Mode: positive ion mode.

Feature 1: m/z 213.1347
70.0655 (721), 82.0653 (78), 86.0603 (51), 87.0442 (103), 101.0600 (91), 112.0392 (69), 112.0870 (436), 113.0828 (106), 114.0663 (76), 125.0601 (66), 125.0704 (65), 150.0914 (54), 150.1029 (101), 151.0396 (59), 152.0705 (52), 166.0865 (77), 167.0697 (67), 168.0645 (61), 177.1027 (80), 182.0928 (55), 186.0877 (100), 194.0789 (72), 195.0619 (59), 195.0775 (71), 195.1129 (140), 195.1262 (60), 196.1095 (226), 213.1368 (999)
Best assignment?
Precursor loses NH3 to 196.1095. By mass alone: 150.1029 C8H12N3+, 114.0663 C4H8N3O+, 112.0870 C5H10N3+, 112.0392 C5H6NO2+, 86.0603 C4H8NO+, 82.0653 C5H8N+, 70.0655 C4H8N+. Elutes at 24 s.

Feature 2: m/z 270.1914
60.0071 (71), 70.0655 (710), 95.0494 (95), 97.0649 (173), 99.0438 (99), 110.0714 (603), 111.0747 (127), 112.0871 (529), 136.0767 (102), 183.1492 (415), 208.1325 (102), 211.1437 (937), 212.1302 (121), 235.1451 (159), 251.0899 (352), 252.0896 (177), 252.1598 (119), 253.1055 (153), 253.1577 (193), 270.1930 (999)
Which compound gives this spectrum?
By mass alone: 112.0871 C5H10N3+, 110.0714 C5H8N3+, 70.0655 C4H8N+. Elutes at 41 s.

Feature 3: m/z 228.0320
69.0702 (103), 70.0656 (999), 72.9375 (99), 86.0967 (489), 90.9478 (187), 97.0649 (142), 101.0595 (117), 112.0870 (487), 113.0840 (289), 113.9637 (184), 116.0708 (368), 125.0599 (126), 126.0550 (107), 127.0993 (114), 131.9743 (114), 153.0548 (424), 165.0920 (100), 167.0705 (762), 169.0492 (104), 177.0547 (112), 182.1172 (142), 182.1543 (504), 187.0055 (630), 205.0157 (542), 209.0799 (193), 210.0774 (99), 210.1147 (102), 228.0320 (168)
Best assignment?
Reads as iron adduct ion (FeC8H14NO3+). (p = 0.78). Elutes at 46 s.

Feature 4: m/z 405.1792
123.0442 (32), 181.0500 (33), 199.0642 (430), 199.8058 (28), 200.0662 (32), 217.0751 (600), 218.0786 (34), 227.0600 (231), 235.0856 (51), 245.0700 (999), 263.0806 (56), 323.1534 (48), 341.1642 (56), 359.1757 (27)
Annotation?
Tentative formulas, best first: C15H35O8P2+, score 0.17. Elutes at 48 s.

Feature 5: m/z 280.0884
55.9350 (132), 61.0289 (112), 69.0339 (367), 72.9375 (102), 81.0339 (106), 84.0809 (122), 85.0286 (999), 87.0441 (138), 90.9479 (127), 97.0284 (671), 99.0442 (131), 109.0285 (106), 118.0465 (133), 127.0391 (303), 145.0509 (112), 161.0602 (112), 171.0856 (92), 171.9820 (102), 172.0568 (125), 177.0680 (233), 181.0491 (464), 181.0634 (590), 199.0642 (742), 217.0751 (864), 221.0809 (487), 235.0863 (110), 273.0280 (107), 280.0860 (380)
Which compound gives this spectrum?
By mass alone: 97.0284 C5H5O2+, 69.0339 C4H5O+, 61.0289 C2H5O2+. Elutes at 50 s.

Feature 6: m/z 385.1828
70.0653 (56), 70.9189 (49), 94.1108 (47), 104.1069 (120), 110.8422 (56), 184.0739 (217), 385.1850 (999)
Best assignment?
By mass alone: 104.1069 C5H14NO+, 70.0653 C4H8N+. Elutes at 60 s.

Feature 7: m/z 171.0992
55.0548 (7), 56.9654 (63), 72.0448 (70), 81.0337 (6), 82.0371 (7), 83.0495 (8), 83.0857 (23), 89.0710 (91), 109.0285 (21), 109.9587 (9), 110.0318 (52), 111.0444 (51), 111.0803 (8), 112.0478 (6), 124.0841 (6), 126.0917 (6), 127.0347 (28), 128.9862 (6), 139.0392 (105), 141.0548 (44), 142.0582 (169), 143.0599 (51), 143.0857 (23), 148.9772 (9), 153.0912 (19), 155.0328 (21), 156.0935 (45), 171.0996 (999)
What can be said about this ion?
Best ion formula, uncertain: C7H16NaO3+. This ion alone may not settle the call. Elutes at 95 s.

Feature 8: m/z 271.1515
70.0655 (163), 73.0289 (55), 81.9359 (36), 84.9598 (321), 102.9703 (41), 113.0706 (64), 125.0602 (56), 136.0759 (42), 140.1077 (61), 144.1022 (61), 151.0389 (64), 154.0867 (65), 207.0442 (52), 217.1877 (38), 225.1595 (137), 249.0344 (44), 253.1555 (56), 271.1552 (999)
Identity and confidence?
By mass alone: 136.0759 C8H10NO+, 113.0706 C5H9N2O+, 73.0289 C3H5O2+, 70.0655 C4H8N+. Elutes at 104 s.

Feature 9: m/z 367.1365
70.9639 (19), 82.0381 (20), 90.1172 (21), 136.8436 (25), 185.0426 (140, C6H10NaO5+), 205.0482 (115, C9H10NaO4+), 213.7704 (22), 217.0388 (26), 248.7390 (23), 367.1375 (999, C16H24NaO8+ precursor)
What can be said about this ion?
Ion formula C16H24NaO8+; adduct and structure open. This scan alone may not settle the call. (p = 0.94). Elutes at 107 s.

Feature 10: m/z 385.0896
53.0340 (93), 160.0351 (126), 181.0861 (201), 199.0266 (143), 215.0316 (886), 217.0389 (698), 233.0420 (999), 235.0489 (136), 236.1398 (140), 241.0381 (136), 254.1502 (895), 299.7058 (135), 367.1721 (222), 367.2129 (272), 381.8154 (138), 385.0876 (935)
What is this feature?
Best ion formula, uncertain: C18H18NaO8+. Elutes at 111 s.

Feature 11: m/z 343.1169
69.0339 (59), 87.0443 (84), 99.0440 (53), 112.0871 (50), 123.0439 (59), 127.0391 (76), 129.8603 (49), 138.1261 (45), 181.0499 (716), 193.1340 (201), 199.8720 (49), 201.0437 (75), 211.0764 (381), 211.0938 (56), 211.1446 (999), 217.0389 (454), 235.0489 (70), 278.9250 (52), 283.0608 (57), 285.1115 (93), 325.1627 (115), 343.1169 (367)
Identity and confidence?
Best ion formula, uncertain: C19H19O6+. This scan alone may not settle the call. Elutes at 113 s.

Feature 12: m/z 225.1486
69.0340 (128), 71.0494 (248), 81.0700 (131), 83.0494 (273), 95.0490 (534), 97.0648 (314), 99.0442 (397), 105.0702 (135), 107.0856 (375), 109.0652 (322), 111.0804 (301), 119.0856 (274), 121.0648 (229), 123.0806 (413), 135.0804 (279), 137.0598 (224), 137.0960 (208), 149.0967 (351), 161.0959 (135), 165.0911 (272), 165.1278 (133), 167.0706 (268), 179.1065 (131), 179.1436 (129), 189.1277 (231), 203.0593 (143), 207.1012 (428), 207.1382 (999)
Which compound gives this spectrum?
Precursor loses H2O to 207.1382, 2 H2O to 189.1277, C2H6O to 179.1065, C2H4O2 to 165.1278. By mass alone: 165.1278 C11H17O+, 149.0967 C10H13O+, 123.0806 C8H11O+, 121.0648 C8H9O+, 119.0856 C9H11+, 111.0804 C7H11O+, 109.0652 C7H9O+, 107.0856 C8H11+, 105.0702 C8H9+, 99.0442 C5H7O2+, 97.0648 C6H9O+, 83.0494 C5H7O+, 81.0700 C6H9+, 71.0494 C4H7O+, 69.0340 C4H5O+. Elutes at 120 s.

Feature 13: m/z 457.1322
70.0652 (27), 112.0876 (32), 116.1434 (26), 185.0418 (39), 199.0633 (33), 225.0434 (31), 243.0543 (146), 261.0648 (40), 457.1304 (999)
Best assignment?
By mass alone: 116.1434 C7H18N+, 70.0652 C4H8N+. Elutes at 127 s.

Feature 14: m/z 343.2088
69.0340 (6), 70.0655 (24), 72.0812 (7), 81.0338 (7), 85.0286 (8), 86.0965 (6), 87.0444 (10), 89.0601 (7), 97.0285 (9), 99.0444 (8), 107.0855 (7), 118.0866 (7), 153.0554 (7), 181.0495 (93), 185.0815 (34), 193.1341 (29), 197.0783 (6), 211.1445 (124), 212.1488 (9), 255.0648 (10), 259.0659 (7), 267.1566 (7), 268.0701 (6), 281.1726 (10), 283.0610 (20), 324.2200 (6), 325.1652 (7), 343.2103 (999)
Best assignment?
By mass alone: 118.0866 C5H12NO2+, 107.0855 C8H11+, 99.0444 C5H7O2+, 97.0285 C5H5O2+, 89.0601 C4H9O2+, 87.0444 C4H7O2+, 86.0965 C5H12N+, 85.0286 C4H5O2+, 81.0338 C5H5O+, 72.0812 C4H10N+, 70.0655 C4H8N+. Elutes at 131 s.

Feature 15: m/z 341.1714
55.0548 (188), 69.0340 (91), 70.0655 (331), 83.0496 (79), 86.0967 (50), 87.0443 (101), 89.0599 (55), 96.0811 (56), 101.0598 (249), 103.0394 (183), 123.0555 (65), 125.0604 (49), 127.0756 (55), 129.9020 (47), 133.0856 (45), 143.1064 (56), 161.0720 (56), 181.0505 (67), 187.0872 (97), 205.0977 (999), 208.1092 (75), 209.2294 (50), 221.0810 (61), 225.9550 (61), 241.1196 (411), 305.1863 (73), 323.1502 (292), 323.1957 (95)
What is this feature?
By mass alone: 127.0756 C7H11O2+, 123.0555 C6H7N2O+, 103.0394 C4H7O3+, 101.0598 C5H9O2+, 96.0811 C6H10N+, 89.0599 C4H9O2+, 87.0443 C4H7O2+, 83.0496 C5H7O+, 70.0655 C4H8N+, 69.0340 C4H5O+, 55.0548 C4H7+. Tentative formulas, best first: C16H25N2O6+, score 0.11. Elutes at 133 s.

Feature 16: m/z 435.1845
70.0655 (15), 101.9076 (14), 112.0754 (17), 130.0872 (13), 181.0509 (16), 273.0277 (23), 287.1086 (76), 299.9114 (16), 361.1472 (240, C14H26NaO9+ loss of C3H6O2), 435.1841 (999, C17H32NaO11+ precursor)
Best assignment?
Best ion formula, uncertain: C17H32NaO11+. This ion alone may not settle the call. (p = 0.51). Elutes at 134 s.

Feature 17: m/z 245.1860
81.0701 (24), 86.0603 (134, C4H8NO+), 86.0966 (999, C5H12N+), 87.1000 (21), 107.0857 (23), 125.0958 (42, C8H13O+), 132.1023 (39), 143.1068 (128, C8H15O2+), 144.1101 (22), 227.0858 (33)
What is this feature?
[M+H]+ of C12H24N2O3; a weak lead is Leucylleucine, CC(C)CC(N)C(=O)NC(CC(C)C)C(=O)O or something close to it. Class: Carboxylic acids and derivatives. (p = 0.69). Elutes at 142 s.
Structure candidates for C12H24N2O3 [M+H]+, most likely first: Leucylleucine, CC(C)CC(N)C(=O)NC(CC(C)C)C(=O)O, p=0.10; Isoleucylisoleucine, CCC(C)C(N)C(=O)NC(C(=O)O)C(C)CC, p=0.05; H-Leu-Ile-OH, CCC(C)C(NC(=O)C(N)CC(C)C)C(=O)O, p=0.04; none of these, p=0.81

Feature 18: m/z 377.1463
69.0336 (81, C4H5O+), 70.0654 (94, C4H8N+), 81.0337 (99, C5H5O+), 81.0702 (76, C6H9+), 84.0812 (82, C5H10N+), 86.0966 (473, C5H12N+), 99.0443 (124, C5H7O2+), 120.0806 (152, C8H10N+), 121.0652 (223, C8H9O+), 123.0800 (79, C8H11O+), 130.0856 (80, C6H12NO2+), 135.0804 (91, C9H11O+), 149.0600 (403, C9H9O2+), 164.1073 (373, C10H14NO+), 166.1238 (91, C10H16NO+), 167.0708 (266, C9H11O3+), 178.0261 (79), 180.0776 (98, C8H10N3O2+), 193.0500 (414, C10H9O4+), 200.1284 (364), 233.1653 (284, C14H21N2O+), 243.0892 (462, C14H13NO3+•), 266.0587 (84), 292.0715 (76, C16H10N3O3+ loss of CH11NO3), 323.1963 (999), 329.1024 (302, C16H15N3O5+•), 359.1118 (160, C17H17N3O6+•), 359.2320 (98)
What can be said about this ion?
Best ion formula, uncertain: C17H21N4O6+. Class: Pteridines and derivatives. (p = 0.56). Elutes at 150 s.

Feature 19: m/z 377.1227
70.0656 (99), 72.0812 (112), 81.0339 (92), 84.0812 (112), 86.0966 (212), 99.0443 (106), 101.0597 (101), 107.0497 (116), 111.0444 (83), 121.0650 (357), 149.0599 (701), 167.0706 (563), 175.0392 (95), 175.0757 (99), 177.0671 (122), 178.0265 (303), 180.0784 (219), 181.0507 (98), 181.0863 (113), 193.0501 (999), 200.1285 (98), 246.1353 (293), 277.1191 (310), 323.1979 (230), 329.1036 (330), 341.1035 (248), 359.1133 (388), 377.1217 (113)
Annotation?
Precursor loses H2O to 359.1133. By mass alone: 121.0650 C8H9O+, 111.0444 C6H7O2+, 107.0497 C7H7O+, 101.0597 C5H9O2+, 99.0443 C5H7O2+, 86.0966 C5H12N+, 84.0812 C5H10N+, 81.0339 C5H5O+, 72.0812 C4H10N+, 70.0656 C4H8N+. Elutes at 152 s.

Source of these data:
Organism: Homo sapiens
MS platform: Q Exactive
Method: C18 RP-UHPLC Q Exactive positive
Material: feces
Extract: 100% water
Swab type: S3
Project: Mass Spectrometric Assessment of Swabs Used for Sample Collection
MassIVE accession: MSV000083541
